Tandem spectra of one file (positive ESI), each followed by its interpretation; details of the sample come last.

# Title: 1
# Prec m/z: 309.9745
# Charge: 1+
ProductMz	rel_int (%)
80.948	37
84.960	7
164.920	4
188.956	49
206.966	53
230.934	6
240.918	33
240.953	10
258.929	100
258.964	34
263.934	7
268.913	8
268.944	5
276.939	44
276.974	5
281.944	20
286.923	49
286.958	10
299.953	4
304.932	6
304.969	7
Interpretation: Likely inorganic or metal-containing ion. (p = 0.80). tR 34 s.

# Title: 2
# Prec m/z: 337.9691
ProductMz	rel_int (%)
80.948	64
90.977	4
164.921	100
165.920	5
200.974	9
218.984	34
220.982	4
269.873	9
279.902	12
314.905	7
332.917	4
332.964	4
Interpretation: Likely inorganic or metal-containing ion. (p = 0.80). tR 34 s.

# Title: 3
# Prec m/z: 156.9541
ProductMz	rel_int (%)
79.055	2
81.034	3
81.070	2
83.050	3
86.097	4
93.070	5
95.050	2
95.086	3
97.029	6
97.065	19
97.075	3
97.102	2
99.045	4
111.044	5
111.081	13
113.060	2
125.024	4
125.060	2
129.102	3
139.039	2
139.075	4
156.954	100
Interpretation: No formula scored well. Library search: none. tR 50 s.

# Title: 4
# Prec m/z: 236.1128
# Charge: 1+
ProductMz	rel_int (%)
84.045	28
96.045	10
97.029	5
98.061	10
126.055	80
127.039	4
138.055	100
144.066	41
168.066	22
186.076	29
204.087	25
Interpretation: [M+H]+ of C9H17NO6; probably Methyl 2-acetamido-2-deoxy-glucopyranoside, COC1OC(CO)C(O)C(O)C1NC(C)=O or a near isomer. Likely class: Organooxygen compounds. (p = 0.77). tR 56 s.
Peak formulas, by exact mass: 84.045 C4H6NO+; 96.045 C5H6NO+; 97.029 C5H5O2+; 98.061 C5H8NO+; 126.055 C6H8NO2+; 127.039 C6H7O3+; 138.055 C7H8NO2+ loss of C2H10O4; 144.066 C6H10NO3+ loss of C3H8O3; 168.066 C8H10NO3+ loss of CH8O3; 186.076 C8H12NO4+ loss of CH6O2; 204.087 C8H14NO5+ loss of CH4O

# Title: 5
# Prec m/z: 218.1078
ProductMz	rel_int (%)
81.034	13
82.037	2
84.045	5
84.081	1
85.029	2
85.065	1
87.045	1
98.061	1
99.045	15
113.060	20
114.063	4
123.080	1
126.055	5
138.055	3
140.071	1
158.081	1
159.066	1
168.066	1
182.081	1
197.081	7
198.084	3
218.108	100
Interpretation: Small ions: 85.065 C5H9O+, 84.081 C5H10N+, 84.045 C4H6NO+. No formula scored well. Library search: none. tR 69 s.

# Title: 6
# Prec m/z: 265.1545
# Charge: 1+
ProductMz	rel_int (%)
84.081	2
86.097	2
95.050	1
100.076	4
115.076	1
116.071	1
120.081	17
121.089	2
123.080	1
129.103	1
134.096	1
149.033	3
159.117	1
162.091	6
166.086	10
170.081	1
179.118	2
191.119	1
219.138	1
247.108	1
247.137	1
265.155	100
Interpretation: C14H21N2O3+; most likely C14H20N2O3 as [M+H]+. No structure assigned. Likely class: Carboxylic acids and derivatives. (p = 0.85). tR 83 s.
Possible structures for C14H20N2O3 [M+H]+ (probability): 0.29 2-(5-aminopentanoylamino)-3-phenylpropanoic acid, NCCCCC(=O)NC(Cc1ccccc1)C(=O)O; 0.07 Phenamide, CC(C)(N)CC(=O)NC(Cc1ccccc1)C(=O)O; 0.07 2-[3-(ethylamino)propanoylamino]-3-phenylpropanoic acid, CCNCCC(=O)NC(Cc1ccccc1)C(=O)O; 0.06 2-(4-aminopentanoylamino)-3-phenylpropanoic acid, CC(N)CCC(=O)NC(Cc1ccccc1)C(=O)O; 0.51 other
Peak formulas, by exact mass: 84.081 C5H10N+; 86.097 C5H12N+; 95.050 C6H7O+; 100.076 C5H10NO+; 115.076 C6H11O2+; 116.071 C5H10NO2+; 120.081 C8H10N+; 129.103 C6H13N2O+; 134.096 C9H12N+; 159.117 C12H15+; 162.091 C10H12NO+; 166.086 C9H12NO2+ loss of C5H9NO; 170.081 C8H12NO3+ loss of C6H9N; 179.118 C10H15N2O+ loss of C4H6O2; 191.119 C11H15N2O+ loss of C3H6O2; 265.155 C14H21N2O3+ (precursor)

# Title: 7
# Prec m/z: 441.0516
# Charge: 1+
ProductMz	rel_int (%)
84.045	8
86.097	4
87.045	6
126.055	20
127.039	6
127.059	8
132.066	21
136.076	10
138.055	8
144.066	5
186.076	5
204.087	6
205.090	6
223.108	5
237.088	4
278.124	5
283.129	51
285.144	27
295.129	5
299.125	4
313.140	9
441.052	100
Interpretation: Small ions: 144.066 C6H10NO3+, 138.055 C7H8NO2+, 136.076 C8H10NO+, 132.066 C5H10NO3+, 127.039 C6H7O3+, 126.055 C6H8NO2+, 86.097 C5H12N+, 84.045 C4H6NO+. No formula scored well. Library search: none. tR 117 s.

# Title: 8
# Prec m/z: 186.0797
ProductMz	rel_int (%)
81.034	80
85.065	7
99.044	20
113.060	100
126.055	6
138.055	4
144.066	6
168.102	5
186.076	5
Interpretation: No formula scored well. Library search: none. tR 130 s.

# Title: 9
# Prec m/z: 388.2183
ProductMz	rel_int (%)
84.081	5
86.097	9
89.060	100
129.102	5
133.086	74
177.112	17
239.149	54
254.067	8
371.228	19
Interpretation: C15H34NO10+; most likely C15H30O10 as [M+NH4]+. No structure assigned. Likely class: Organooxygen compounds. A better scan would help confirm this. (p = 0.88). tR 163 s.
Possible structures for C15H30O10 [M+NH4]+ (probability): 0.13 OCCOCCOCCOCCOCCOC1OCC(O)C(O)C1O (in silico); 0.03 OCCOCCOCCOCCOCCOC1OC(CO)C(O)C1O (in silico); 0.84 other
Peak formulas, by exact mass: 89.060 C4H9O2+; 177.112 C8H17O4+; 239.149 C10H23O6+

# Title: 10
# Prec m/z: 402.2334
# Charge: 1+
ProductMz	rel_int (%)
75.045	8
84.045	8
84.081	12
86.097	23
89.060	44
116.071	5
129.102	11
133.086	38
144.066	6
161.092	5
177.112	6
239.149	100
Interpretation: Ion formula C16H36NO10+; adduct and structure open. A better scan would help confirm this. (p = 0.96). tR 179 s.
Peak formulas, by exact mass: 75.045 C3H7O2+; 89.060 C4H9O2+; 177.112 C8H17O4+; 239.149 C10H23O6+

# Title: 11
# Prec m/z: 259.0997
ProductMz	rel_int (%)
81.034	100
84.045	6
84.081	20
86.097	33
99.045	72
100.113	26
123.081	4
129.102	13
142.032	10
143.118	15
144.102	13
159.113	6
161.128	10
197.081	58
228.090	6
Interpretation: Small ions: 99.045 C5H7O2+, 81.034 C5H5O+. No formula scored well. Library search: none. tR 187 s.

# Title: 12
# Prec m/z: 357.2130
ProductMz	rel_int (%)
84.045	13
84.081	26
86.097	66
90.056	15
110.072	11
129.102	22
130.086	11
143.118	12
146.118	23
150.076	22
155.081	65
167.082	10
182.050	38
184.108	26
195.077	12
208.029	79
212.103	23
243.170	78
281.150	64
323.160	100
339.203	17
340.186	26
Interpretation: C16H29N4O5+; most likely C16H28N4O5 as [M+H]+. No structure assigned. (p = 0.94). tR 225 s.
Peak formulas, by exact mass: 84.045 C4H6NO+; 84.081 C5H10N+; 86.097 C5H12N+; 90.056 C3H8NO2+; 110.072 C5H8N3+; 129.102 C6H13N2O+; 130.086 C6H12NO2+; 143.118 C7H15N2O+; 146.118 C7H16NO2+; 150.076 C5H12NO4+; 155.081 C7H11N2O2+; 167.082 C8H11N2O2+; 184.108 C8H14N3O2+; 195.077 C9H11N2O3+; 212.103 C9H14N3O3+; 243.170 C12H23N2O3+; 281.150 C14H21N2O4+ loss of C2H8N2O; 339.203 C16H27N4O4+ loss of H2O; 340.186 C16H26N3O5+ loss of NH3

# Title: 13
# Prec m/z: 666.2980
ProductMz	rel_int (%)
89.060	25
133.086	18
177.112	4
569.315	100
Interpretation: Tentative composition C24H53NNaO16S+. This ion alone may not settle the call. (p = 0.78). tR 243 s.
Peak formulas, by exact mass: 89.060 C4H9O2+; 177.112 C8H17O4+; 569.315 C24H50NaO13+ loss of H3NO3S

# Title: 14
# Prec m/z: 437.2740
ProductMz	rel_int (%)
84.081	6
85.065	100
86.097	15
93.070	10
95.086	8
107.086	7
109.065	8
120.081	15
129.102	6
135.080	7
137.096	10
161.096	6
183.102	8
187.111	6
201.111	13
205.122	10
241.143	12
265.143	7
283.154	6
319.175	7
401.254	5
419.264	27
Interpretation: Neutral losses: H2O to 419.264. Small ions: 161.096 C11H13O+, 137.096 C9H13O+, 135.080 C9H11O+, 129.102 C6H13N2O+, 120.081 C8H10N+, 109.065 C7H9O+, 107.086 C8H11+, 95.086 C7H11+, 93.070 C7H9+, 86.097 C5H12N+, 85.065 C5H9O+, 84.081 C5H10N+. No formula scored well. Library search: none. tR 244 s.

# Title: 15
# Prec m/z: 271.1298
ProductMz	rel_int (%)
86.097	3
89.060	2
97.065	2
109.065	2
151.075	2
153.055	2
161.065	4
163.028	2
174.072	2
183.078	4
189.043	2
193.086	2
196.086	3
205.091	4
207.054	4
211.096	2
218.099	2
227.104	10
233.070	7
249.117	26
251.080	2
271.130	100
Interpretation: Small ions: 153.055 C8H9O3+, 109.065 C7H9O+, 97.065 C6H9O+, 89.060 C4H9O2+, 86.097 C5H12N+. No formula scored well. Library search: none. tR 254 s.

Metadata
Source given for the study: environmental samples
MS platform: Q Exactive
Material: seawater dissolved organic matter
Extract: PPL solid-phase extraction
Data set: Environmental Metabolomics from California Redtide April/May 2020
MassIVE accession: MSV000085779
